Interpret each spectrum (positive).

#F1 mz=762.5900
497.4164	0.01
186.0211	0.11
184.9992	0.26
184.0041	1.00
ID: Best ion formula, uncertain: C42H83NO8P+. What was isolated is the M+2 isotope of that ion. RT = 20.3 min

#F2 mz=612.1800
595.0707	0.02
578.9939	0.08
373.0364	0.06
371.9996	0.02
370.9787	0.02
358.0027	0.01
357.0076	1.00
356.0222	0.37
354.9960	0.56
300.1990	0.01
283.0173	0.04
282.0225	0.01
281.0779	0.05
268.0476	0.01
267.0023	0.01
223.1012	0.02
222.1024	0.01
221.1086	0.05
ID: Reads as siloxane background ion. This scan alone may not settle the call. RT = 20.4 min

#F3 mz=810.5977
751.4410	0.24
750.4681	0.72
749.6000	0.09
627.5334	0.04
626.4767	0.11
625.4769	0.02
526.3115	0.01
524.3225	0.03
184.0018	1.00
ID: Tentatively the lipid PC 38:4 (C46H84NO8P, [M+H]+). RT = 20.8 min.
Annotated peaks: 626.4767 = C32H69NO8P+ | 627.5334 = C41H71O4+

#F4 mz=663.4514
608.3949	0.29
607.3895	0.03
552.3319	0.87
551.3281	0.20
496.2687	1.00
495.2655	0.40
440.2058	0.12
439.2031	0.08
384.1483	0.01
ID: [M+H]+ of C42H63O4P, probably Tris(2,4-di-tert-butylphenyl)phosphate, CC(C)(C)c1ccc(OP(=O)(Oc2ccc(C(C)(C)C)cc2C(C)(C)C)Oc2ccc(C(C)(C)C)cc2C(C)(C)C)c(C(C)(C)C)c1. RT = 21.0 min

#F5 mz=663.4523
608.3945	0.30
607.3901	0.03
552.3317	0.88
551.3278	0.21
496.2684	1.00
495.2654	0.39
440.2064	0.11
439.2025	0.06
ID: [M+H]+ of C42H63O4P, probably Tris(2,4-di-tert-butylphenyl)phosphate, CC(C)(C)c1ccc(OP(=O)(Oc2ccc(C(C)(C)C)cc2C(C)(C)C)Oc2ccc(C(C)(C)C)cc2C(C)(C)C)c(C(C)(C)C)c1. RT = 21.2 min

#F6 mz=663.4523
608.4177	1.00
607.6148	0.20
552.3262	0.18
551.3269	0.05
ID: Ion formula C42H64O4P+; adduct and structure open. This scan alone may not settle the call. RT = 21.2 min

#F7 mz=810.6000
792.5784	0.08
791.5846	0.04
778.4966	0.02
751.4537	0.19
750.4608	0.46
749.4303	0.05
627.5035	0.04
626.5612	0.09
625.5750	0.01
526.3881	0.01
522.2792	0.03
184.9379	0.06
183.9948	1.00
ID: Probably PC 38:4, C46H84NO8P, as [M+H]+. RT = 21.2 min.
Annotated peaks: 626.5612 = C38H77NO3P+

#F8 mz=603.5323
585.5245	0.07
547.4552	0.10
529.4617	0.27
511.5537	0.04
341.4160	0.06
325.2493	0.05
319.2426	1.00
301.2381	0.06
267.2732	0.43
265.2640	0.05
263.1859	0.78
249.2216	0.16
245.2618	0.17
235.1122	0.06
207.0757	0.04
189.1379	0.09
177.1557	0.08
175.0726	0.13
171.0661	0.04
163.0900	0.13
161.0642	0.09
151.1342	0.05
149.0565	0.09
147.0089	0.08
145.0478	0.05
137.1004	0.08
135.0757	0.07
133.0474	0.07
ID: Best ion formula, uncertain: C39H71O4+. This scan alone may not settle the call. RT = 21.2 min

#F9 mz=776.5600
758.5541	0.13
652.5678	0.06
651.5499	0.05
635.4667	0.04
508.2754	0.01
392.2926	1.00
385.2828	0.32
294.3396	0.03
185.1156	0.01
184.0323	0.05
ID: Best ion formula, uncertain: C45H79NO7P+. This scan alone may not settle the call. RT = 21.4 min.
Annotated peaks: 392.2926 = C20H43NO4P+ | 652.5678 = C43H74NO3+

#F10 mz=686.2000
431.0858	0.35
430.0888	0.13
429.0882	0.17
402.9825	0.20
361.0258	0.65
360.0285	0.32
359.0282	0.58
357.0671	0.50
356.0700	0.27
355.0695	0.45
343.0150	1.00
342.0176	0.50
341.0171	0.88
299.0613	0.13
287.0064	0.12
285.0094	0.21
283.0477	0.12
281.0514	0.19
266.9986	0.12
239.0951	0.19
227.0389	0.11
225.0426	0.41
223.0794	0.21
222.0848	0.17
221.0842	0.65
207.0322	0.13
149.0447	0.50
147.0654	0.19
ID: By mass alone: 149.0447 C5H9O5+, 147.0654 C6H11O4+. RT = 21.5 min

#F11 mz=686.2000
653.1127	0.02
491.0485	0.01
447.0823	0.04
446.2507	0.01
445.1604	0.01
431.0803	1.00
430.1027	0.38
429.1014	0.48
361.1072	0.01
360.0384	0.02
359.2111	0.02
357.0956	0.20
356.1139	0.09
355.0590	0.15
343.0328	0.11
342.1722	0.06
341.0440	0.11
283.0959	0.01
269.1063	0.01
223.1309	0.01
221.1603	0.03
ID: Reads as siloxane background ion. This scan alone may not settle the call. RT = 21.5 min

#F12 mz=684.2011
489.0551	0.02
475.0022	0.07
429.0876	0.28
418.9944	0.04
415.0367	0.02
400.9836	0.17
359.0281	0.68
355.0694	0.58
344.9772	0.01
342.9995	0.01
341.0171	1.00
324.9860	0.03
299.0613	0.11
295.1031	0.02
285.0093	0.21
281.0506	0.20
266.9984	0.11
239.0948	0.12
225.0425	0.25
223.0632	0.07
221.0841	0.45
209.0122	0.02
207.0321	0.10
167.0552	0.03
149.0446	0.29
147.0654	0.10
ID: By mass alone: 149.0446 C5H9O5+, 147.0654 C6H11O4+. RT = 21.7 min

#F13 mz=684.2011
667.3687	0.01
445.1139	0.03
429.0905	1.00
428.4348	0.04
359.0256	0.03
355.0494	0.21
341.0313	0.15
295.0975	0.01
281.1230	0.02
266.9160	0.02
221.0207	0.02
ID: Reads as siloxane background ion. This scan alone may not settle the call. RT = 21.7 min

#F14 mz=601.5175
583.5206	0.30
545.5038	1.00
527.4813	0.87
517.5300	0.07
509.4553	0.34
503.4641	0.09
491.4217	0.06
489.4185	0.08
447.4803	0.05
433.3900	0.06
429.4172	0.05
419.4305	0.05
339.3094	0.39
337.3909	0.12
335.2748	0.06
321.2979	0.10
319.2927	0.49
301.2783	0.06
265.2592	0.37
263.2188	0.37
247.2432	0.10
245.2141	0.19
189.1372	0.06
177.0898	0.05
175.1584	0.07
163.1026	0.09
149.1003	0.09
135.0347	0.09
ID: Best ion formula, uncertain: C39H69O4+. This scan alone may not settle the call. Some main peaks are unassigned, so the spectrum may be mixed. RT = 22.4 min

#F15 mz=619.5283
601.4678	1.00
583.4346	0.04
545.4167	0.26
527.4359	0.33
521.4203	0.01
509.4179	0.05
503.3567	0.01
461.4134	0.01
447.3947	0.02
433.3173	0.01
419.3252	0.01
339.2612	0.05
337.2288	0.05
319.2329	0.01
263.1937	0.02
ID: Best ion formula, uncertain: C39H71O5+. Another ion of the same compound would help confirm this. Some main peaks are unassigned, so the spectrum may be mixed. RT = 22.4 min

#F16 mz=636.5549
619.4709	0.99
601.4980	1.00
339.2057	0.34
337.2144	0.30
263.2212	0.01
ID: Best ion formula, uncertain: C39H74NO5+. This scan alone may not settle the call. Some main peaks are unassigned, so the spectrum may be mixed. RT = 22.5 min

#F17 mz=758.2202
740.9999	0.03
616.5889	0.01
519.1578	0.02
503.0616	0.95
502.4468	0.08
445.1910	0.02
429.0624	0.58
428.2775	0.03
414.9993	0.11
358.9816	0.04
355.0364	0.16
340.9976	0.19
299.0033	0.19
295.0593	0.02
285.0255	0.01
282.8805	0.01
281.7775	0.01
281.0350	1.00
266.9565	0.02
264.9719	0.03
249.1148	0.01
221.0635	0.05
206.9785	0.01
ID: Reads as siloxane background ion. This scan alone may not settle the call. RT = 22.6 min

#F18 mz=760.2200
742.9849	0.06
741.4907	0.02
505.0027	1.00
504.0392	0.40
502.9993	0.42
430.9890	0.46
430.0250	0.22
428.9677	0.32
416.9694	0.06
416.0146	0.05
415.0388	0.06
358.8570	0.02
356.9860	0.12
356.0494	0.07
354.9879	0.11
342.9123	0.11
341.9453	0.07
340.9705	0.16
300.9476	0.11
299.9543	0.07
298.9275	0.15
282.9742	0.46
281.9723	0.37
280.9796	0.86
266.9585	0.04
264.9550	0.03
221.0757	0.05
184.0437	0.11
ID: Reads as siloxane background ion. This scan alone may not settle the call. RT = 22.6 min

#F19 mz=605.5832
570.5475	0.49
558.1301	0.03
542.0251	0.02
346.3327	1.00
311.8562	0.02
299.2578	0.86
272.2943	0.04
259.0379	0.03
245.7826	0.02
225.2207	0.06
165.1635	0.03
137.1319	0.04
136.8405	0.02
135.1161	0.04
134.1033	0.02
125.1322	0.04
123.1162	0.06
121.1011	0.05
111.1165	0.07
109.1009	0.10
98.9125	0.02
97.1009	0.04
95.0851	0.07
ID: Losses from the precursor: H2O + NH3 to 570.5475. By mass alone: 123.1162 C9H15+, 121.1011 C9H13+, 111.1165 C8H15+, 109.1009 C8H13+, 95.0851 C7H11+. RT = 22.6 min

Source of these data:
Acquired on: LTQ Velos ETD
Study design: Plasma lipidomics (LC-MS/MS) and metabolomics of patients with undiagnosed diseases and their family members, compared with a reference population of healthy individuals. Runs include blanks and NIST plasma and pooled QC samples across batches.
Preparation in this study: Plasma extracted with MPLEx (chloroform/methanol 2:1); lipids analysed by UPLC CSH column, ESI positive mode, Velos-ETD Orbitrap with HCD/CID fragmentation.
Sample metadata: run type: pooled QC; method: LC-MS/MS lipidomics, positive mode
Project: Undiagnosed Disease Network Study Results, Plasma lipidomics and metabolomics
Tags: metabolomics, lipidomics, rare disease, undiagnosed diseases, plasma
